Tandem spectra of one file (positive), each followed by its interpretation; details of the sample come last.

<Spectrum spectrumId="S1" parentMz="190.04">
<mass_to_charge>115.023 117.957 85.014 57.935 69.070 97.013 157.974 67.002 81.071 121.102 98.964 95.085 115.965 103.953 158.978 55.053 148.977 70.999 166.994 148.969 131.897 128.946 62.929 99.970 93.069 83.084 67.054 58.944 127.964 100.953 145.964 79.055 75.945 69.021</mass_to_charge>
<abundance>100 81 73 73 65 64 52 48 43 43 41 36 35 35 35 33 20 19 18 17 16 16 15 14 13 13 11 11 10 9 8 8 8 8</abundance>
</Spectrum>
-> Reads as inorganic or metal-containing ion. A better scan would help confirm this. (p = 0.78). Eluted at 19.1 min.

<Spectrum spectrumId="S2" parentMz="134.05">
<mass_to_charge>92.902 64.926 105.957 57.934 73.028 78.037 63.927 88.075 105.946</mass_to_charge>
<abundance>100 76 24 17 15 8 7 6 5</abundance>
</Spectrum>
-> Reads as inorganic or metal-containing ion. (p = 0.80). Eluted at 19.1 min.

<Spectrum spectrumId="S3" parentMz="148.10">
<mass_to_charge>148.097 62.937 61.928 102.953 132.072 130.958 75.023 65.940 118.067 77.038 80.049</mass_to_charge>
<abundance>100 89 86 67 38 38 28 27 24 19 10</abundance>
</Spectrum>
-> Reads as inorganic or metal-containing ion. (p = 0.80). Eluted at 19.1 min.

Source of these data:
Source: Mus musculus
Instrument: ABI Sciex 5600 TripleTOF
Genotype: wild type
Treatment: untreated control
Material: serum
Sample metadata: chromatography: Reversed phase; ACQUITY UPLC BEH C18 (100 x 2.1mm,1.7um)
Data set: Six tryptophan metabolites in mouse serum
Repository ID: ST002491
